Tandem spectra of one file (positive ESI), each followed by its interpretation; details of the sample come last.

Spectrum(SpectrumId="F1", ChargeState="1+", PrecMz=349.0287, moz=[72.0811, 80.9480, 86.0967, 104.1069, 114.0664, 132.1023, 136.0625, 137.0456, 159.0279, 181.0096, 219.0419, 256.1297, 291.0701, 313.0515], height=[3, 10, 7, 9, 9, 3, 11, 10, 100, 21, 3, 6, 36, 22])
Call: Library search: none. Formula: undetermined. Precursor loses HCl to 313.0515. Fragments with one fitting formula: 104.1069 C5H14NO+, 86.0967 C5H12N+. Eluted at 0.4 min.

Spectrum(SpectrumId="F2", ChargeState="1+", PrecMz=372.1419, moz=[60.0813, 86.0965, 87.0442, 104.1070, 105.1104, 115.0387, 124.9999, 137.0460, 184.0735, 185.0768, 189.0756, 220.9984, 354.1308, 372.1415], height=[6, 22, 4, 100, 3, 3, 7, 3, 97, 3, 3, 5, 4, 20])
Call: Likely formula C13H26NO9P ([M+H]+, ion C13H27NO9P+). Eluted at 0.4 min.
Peak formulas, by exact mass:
- 372.1415 C13H27NO9P+ (precursor)
- 354.1308 C13H25NO8P+ (loss of H2O)
- 184.0735 C5H15NO4P+
- 124.9999 C2H6O4P+
- 104.1070 C5H14NO+
- 86.0965 C5H12N+
- 60.0813 C3H10N+

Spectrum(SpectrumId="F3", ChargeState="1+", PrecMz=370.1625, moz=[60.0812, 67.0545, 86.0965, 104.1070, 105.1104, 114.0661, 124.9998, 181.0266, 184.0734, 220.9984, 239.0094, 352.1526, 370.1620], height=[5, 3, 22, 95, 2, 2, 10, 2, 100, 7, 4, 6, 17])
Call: Tentatively the lipid LPC 6:1;O (C14H28NO8P, [M+H]+). Eluted at 0.4 min.
Peak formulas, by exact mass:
- 370.1620 C14H29NO8P+ (precursor)
- 352.1526 C14H27NO7P+ (loss of H2O)
- 184.0734 C5H15NO4P+
- 124.9998 C2H6O4P+
- 104.1070 C5H14NO+
- 86.0965 C5H12N+
- 60.0812 C3H10N+

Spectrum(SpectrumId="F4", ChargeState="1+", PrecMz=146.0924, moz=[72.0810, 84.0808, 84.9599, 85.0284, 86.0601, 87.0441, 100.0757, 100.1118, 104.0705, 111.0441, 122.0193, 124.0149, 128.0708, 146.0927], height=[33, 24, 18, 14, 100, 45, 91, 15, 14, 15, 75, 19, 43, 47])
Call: Likely formula C5H11N3O2 ([M+H]+, ion C5H12N3O2+). Eluted at 0.4 min.

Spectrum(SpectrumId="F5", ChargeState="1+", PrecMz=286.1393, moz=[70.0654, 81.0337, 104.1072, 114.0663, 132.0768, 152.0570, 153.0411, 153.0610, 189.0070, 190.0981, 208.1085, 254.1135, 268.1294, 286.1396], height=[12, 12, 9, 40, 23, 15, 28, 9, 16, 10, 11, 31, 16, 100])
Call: Best ion formula, uncertain: C12H20N3O5+. Eluted at 0.4 min.
Peak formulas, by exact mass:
- 286.1396 C12H20N3O5+ (precursor)
- 268.1294 C12H18N3O4+ (loss of H2O)
- 254.1135 C11H16N3O4+ (loss of CH4O)
- 208.1085 C10H14N3O2+ (loss of C2H6O3)
- 190.0981 C10H12N3O+ (loss of C2H8O4)
- 132.0768 C4H10N3O2+
- 114.0663 C4H8N3O+
- 104.1072 C5H14NO+
- 81.0337 C5H5O+
- 70.0654 C4H8N+
Ranked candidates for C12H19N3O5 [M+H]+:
- HC Blue 2, O=[N+]([O-])c1cc(N(CCO)CCO)ccc1NCCO: 45%
- something else: 55%

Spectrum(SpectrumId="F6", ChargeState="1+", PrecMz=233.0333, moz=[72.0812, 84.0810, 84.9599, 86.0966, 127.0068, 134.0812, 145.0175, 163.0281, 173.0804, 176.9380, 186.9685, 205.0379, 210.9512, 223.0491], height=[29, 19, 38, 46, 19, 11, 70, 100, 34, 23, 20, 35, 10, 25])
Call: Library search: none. Formula: undetermined. Precursor loses CO to 205.0379. Fragments with one fitting formula: 84.0810 C5H10N+. Eluted at 0.4 min.

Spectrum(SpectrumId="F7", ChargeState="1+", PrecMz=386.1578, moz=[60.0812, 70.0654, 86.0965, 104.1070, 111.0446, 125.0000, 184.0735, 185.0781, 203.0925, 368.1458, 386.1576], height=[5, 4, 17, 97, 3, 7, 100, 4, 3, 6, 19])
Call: Tentatively the lipid LPC 6:1;O2 (C14H28NO9P, [M+H]+). Eluted at 0.5 min.
Peak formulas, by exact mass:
- 386.1576 C14H29NO9P+ (precursor)
- 368.1458 C14H27NO8P+ (loss of H2O)
- 184.0735 C5H15NO4P+
- 125.0000 C2H6O4P+
- 104.1070 C5H14NO+
- 86.0965 C5H12N+
- 70.0654 C4H8N+
- 60.0812 C3H10N+

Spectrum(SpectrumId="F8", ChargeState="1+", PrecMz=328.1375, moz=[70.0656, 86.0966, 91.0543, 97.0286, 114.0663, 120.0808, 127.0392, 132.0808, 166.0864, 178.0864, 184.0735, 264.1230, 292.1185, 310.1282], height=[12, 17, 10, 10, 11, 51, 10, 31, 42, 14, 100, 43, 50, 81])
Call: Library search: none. Ranked ion formulas (unconfirmed): C15H22NO7+ (96% of fragment height). The first would be C15H21NO7 as [M+H]+. If C15H22NO7+: main product ions: 310.1282 C15H20NO6+, 292.1185 C15H18NO5+, 264.1230 C14H18NO4+, 178.0864 C10H12NO2+, 166.0864 C9H12NO2+, 132.0808 C9H10N+, 127.0392 C6H7O3+, 120.0808 C8H10N+, 97.0286 C5H5O2+, 91.0543 C7H7+, 86.0966 C5H12N+, 70.0656 C4H8N+. Precursor loses H2O to 310.1282, CH2O2 + H2O to 264.1230. Eluted at 0.5 min.

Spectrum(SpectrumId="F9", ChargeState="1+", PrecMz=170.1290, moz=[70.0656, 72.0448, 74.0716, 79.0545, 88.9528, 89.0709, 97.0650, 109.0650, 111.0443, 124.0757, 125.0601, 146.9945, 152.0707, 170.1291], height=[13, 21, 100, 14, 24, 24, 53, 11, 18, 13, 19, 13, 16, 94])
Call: Best ion formula, uncertain: C8H16N3O+. Eluted at 0.5 min.
Peak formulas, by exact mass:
- 170.1291 C8H16N3O+ (precursor)
- 124.0757 C7H10NO+ (loss of CH6N2)
- 109.0650 C7H9O+ (loss of CH7N3)
- 97.0650 C6H9O+ (loss of C2H7N3)
- 89.0709 C3H9N2O+ (loss of C5H7N)
- 79.0545 C6H7+ (loss of C2H9N3O)
- 72.0448 C3H6NO+ (loss of C5H10N2)
- 70.0656 C4H8N+

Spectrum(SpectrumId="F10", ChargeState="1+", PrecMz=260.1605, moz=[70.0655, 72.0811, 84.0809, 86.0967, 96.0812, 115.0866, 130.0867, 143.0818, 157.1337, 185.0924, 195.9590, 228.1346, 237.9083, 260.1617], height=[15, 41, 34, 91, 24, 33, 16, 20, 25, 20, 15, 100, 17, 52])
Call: Likely formula C11H21N3O4 ([M+H]+, ion C11H22N3O4+). Class: Carboxylic acids and derivatives. Eluted at 0.5 min.
Peak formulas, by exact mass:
- 260.1617 C11H22N3O4+ (precursor)
- 228.1346 C10H18N3O3+ (loss of CH4O)
- 185.0924 C8H13N2O3+ (loss of C3H9NO)
- 157.1337 C8H17N2O+
- 143.0818 C6H11N2O2+
- 130.0867 C6H12NO2+
- 115.0866 C5H11N2O+
- 96.0812 C6H10N+
- 86.0967 C5H12N+
- 84.0809 C5H10N+
- 72.0811 C4H10N+
- 70.0655 C4H8N+
Ranked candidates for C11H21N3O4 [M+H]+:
- CCCC(NC(=O)C(C)NC(=O)CNC)C(=O)O: 7%
- Ala-Leu-Gly, CC(C)CC(NC(=O)C(C)N)C(=O)NCC(=O)O: 4%
- Ala-Ala-Val, CC(N)C(=O)NC(C)C(=O)NC(C(=O)O)C(C)C: 3%
- something else: 86%

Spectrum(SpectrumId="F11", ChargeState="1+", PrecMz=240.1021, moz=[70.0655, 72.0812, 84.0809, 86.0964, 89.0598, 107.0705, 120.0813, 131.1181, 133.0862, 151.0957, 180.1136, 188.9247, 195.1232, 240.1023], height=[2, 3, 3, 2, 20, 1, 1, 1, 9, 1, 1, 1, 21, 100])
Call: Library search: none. Formula: undetermined. Fragments with one fitting formula: 133.0862 C6H13O3+, 131.1181 C6H15N2O+, 120.0813 C8H10N+, 107.0705 C4H11O3+, 89.0598 C4H9O2+, 86.0964 C5H12N+, 84.0809 C5H10N+, 72.0812 C4H10N+, 70.0655 C4H8N+. Eluted at 0.5 min.

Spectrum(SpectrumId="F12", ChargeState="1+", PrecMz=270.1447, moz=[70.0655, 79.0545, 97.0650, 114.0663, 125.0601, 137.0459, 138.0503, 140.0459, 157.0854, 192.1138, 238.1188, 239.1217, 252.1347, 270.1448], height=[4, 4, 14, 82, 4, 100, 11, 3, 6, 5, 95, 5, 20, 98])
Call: Likely formula C12H19N3O4 ([M+H]+, ion C12H20N3O4+). Eluted at 0.5 min.
Peak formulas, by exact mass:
- 270.1448 C12H20N3O4+ (precursor)
- 252.1347 C12H18N3O3+ (loss of H2O)
- 238.1188 C11H16N3O3+ (loss of CH4O)
- 192.1138 C10H14N3O+ (loss of C2H6O3)
- 157.0854 C8H13O3+
- 125.0601 C7H9O2+
- 114.0663 C4H8N3O+
- 97.0650 C6H9O+

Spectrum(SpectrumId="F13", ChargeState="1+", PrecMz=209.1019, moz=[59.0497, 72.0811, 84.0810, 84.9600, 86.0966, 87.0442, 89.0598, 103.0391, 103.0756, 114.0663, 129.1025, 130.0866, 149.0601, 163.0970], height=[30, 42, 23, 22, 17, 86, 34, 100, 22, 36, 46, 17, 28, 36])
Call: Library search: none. Formula: undetermined. Precursor loses CH2O2 to 163.0970. Fragments with one fitting formula: 130.0866 C6H12NO2+, 129.1025 C6H13N2O+, 103.0756 C5H11O2+, 103.0391 C4H7O3+, 89.0598 C4H9O2+, 87.0442 C4H7O2+, 86.0966 C5H12N+, 84.0810 C5H10N+, 72.0811 C4H10N+, 59.0497 C3H7O+. Eluted at 0.5 min.

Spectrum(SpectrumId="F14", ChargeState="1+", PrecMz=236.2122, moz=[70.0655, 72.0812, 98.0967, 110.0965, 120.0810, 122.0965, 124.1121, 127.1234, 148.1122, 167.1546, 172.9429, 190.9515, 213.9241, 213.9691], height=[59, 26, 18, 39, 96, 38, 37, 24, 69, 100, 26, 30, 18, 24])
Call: Best ion formula, uncertain: C14H26N3+. Eluted at 0.5 min.
Peak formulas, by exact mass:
- 167.1546 C10H19N2+ (loss of C4H7N)
- 148.1122 C10H14N+ (loss of C4H12N2)
- 127.1234 C7H15N2+
- 124.1121 C8H14N+
- 122.0965 C8H12N+
- 120.0810 C8H10N+
- 110.0965 C7H12N+
- 98.0967 C6H12N+
- 72.0812 C4H10N+
- 70.0655 C4H8N+
Ranked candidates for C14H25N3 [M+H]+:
- C=C=CCNCCCNCCCNCC=C=C: 39%
- something else: 61%

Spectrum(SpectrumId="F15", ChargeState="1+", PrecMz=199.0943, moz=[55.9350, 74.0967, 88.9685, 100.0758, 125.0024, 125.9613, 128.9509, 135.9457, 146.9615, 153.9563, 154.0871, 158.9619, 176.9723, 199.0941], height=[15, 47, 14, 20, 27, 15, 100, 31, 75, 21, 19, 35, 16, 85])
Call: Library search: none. Formula: undetermined. Fragments with one fitting formula: 154.0871 C8H12NO2+. Eluted at 0.6 min.
